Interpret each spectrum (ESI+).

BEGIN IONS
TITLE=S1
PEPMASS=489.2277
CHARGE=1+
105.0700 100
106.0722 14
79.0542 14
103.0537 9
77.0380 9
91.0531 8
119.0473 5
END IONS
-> Low-mass fragments fit 105.0700 C8H9+, 79.0542 C6H7+. RT 161 s.

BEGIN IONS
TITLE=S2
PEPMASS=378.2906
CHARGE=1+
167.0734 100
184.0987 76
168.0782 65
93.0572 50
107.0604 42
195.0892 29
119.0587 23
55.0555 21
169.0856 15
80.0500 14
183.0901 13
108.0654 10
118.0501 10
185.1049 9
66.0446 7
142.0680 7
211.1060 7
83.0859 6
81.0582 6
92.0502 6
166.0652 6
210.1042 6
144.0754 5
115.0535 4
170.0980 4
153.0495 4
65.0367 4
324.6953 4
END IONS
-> Low-mass fragments fit 83.0859 C6H11+, 80.0500 C5H6N+, 55.0555 C4H7+. RT 147 s.

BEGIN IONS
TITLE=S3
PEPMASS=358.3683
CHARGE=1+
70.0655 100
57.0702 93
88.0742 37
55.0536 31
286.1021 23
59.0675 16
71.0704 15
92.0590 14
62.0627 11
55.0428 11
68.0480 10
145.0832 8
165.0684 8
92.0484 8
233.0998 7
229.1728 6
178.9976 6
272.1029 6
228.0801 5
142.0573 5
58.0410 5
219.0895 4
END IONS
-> Tentatively Stearyldiethanolamine, CCCCCCCCCCCCCCCCCCN(CCO)CCO or a related isomer (C22H47NO2, [M+H]+). Class: Organonitrogen compounds. RT 167 s.
Structure candidates for C22H47NO2 [M+H]+, most likely first: Stearyldiethanolamine, CCCCCCCCCCCCCCCCCCN(CCO)CCO 0.52; none of these 0.48

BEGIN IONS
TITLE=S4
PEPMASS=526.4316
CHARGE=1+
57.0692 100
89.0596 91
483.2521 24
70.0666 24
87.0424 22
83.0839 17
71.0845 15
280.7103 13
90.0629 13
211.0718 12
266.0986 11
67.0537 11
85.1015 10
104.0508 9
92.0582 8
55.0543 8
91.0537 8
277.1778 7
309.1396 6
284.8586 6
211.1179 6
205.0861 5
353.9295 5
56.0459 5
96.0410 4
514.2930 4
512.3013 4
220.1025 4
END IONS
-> Ion formula probably C27H60NO8+. This scan alone may not settle the call. RT 157 s.
Structure candidates for C27H56O8 [M+NH4]+, most likely first: CCCCCCCCCCCCCOCCOCCOCCOCCOCCOCCOCCO 0.30; CC(C)CCCCCCCCCCOCCOCCOCCOCCOCCOCCOCCO 0.05; none of these 0.65

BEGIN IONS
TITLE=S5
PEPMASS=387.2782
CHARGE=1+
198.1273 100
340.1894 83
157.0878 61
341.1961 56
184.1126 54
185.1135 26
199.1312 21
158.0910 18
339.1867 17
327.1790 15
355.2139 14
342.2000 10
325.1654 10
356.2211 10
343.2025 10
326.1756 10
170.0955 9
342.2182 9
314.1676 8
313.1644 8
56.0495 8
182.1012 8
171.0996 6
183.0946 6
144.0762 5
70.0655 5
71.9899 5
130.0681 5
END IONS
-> Ion formula probably C27H35N2+. Some main peaks are unassigned, so the spectrum may be mixed. RT 164 s.

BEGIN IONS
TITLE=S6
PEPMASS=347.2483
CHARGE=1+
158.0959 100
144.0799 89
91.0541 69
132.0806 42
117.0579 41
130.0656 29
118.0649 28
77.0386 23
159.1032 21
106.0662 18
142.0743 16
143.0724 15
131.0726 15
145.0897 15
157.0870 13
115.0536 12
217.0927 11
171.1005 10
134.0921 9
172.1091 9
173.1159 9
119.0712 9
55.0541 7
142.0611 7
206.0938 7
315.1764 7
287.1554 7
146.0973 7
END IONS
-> Ion formula probably C24H31N2+. RT 161 s.
Structure candidates for C24H30N2 [M+H]+, most likely first: CC1=CC(C)(C)Nc2ccc(C3(C)CC(C)(C)Nc4ccccc43)cc21 0.16; none of these 0.84

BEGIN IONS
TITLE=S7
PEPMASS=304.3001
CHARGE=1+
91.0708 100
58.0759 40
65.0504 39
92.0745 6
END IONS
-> Ion formula C21H38N+; adduct and structure open. Some main peaks are unassigned, so the spectrum may be mixed. RT 148 s.

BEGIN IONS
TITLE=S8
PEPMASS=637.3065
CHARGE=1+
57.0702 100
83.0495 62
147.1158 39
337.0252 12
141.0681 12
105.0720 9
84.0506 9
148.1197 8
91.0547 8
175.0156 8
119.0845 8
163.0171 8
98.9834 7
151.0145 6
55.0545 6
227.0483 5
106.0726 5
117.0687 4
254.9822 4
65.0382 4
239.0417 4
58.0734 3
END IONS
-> Low-mass fragments fit 91.0547 C7H7+, 57.0702 C4H9+, 55.0545 C4H7+. RT 169 s.

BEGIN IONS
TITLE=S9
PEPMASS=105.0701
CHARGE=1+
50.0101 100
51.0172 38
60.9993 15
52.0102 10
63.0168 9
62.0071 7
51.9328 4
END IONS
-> Ion formula C8H9+; adduct and structure open. Some main peaks are unassigned, so the spectrum may be mixed. RT 159 s.

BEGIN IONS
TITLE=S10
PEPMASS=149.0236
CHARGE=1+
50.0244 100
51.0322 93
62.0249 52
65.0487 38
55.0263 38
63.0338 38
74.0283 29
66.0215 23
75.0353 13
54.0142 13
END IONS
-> Ion formula probably C8H5O3+. Some main peaks are unassigned, so the spectrum may be mixed. RT 148 s.

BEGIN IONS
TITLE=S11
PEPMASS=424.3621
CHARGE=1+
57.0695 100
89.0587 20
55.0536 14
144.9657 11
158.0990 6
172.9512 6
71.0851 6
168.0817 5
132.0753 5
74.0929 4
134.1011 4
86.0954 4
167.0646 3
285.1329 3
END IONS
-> Tentatively Laureth-5, CCCCCCCCCCCCOCCOCCOCCOCCOCCO or a related isomer (C22H46O6, [M+NH4]+). RT 155 s.
Structure candidates for C22H46O6 [M+NH4]+, most likely first: Laureth-5, CCCCCCCCCCCCOCCOCCOCCOCCOCCO 0.56; none of these 0.44

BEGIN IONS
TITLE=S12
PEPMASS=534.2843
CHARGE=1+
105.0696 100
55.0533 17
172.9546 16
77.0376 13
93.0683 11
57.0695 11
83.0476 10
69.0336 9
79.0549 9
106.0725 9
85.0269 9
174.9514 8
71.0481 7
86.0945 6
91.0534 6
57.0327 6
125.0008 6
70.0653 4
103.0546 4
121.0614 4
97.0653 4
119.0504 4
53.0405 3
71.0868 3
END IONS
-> Low-mass fragments fit 105.0696 C8H9+, 86.0945 C5H12N+, 79.0549 C6H7+, 57.0695 C4H9+, 57.0327 C3H5O+, 55.0533 C4H7+. RT 158 s.

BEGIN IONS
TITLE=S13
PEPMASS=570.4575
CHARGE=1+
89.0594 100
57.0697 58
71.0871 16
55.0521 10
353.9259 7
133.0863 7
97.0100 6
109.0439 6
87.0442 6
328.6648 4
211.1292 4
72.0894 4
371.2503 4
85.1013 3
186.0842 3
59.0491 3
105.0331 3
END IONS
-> Ion formula probably C29H64NO9+. RT 156 s.
Structure candidates for C29H60O9 [M+NH4]+, most likely first: CCCCCCCCCCCCCOCCOCCOCCOCCOCCOCCOCCOCCO 0.21; none of these 0.79

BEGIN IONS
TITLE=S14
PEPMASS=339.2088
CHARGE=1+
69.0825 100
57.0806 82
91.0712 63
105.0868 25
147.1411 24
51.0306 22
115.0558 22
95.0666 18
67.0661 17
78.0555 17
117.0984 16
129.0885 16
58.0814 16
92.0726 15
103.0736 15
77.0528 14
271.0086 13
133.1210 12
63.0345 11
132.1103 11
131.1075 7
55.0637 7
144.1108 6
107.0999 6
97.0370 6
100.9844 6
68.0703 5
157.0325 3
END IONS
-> Ion formula probably C21H27N2O2+. This scan alone may not settle the call. Some main peaks are unassigned, so the spectrum may be mixed. RT 150 s.

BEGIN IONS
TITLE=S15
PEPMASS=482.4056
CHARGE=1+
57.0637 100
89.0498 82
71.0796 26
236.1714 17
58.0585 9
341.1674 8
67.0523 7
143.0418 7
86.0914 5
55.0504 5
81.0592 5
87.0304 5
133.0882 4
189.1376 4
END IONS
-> Ion formula probably C25H56NO7+. This scan alone may not settle the call. Some main peaks are unassigned, so the spectrum may be mixed. RT 159 s.

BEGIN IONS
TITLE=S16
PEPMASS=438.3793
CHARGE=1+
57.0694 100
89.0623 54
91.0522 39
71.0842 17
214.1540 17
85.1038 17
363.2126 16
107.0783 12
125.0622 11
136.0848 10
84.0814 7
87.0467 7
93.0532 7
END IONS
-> Ion formula C23H52NO6+; adduct and structure open. This scan alone may not settle the call. Some main peaks are unassigned, so the spectrum may be mixed. RT 160 s.

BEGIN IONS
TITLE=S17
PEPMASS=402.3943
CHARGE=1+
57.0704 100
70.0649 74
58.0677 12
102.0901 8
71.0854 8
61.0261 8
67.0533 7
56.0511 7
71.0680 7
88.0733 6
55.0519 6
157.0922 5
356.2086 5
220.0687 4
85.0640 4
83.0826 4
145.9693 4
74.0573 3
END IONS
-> Ion formula probably C24H52NO3+. RT 168 s.
Structure candidates for C24H51NO3 [M+H]+, most likely first: 2-[2-(2-hydroxyethoxy)ethyl-octadecylamino]ethanol, CCCCCCCCCCCCCCCCCCN(CCO)CCOCCO 0.34; 2-[2-hydroxyethyl(2-octadecoxyethyl)amino]ethanol, CCCCCCCCCCCCCCCCCCOCCN(CCO)CCO 0.04; none of these 0.62

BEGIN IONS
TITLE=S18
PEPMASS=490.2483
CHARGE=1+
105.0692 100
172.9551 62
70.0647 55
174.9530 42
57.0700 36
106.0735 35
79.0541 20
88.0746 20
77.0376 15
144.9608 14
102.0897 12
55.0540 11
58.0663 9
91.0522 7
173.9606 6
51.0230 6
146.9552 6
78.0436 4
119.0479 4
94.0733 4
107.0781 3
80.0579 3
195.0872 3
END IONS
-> Low-mass fragments fit 88.0746 C4H10NO+, 79.0541 C6H7+, 70.0647 C4H8N+, 58.0663 C3H8N+, 57.0700 C4H9+, 55.0540 C4H7+, 51.0230 C4H3+. Commonly read as 70.0647 (proline immonium), though other structures fit. RT 157 s.

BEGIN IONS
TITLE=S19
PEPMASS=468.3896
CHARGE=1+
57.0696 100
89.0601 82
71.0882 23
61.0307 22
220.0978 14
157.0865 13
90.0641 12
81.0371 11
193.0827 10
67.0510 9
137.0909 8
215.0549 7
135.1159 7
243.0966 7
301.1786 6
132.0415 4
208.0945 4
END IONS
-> C24H54NO7+; most likely C24H50O7 as [M+NH4]+. No structure assigned. Class: Organooxygen compounds. RT 153 s.
Structure candidates for C24H50O7 [M+NH4]+, most likely first: Hexaethylene glycol monododecyl ether, CCCCCCCCCCCCOCCOCCOCCOCCOCCOCCO 0.54; none of these 0.46

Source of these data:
Organism or sample type: Antarctic bacteria
Mass spectrometer: Agilent QTOF
Preparation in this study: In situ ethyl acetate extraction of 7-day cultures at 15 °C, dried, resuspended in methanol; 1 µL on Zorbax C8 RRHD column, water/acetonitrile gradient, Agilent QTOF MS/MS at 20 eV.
Treatment: sodium nitroprusside (SNP)
Medium: ES
Dataset: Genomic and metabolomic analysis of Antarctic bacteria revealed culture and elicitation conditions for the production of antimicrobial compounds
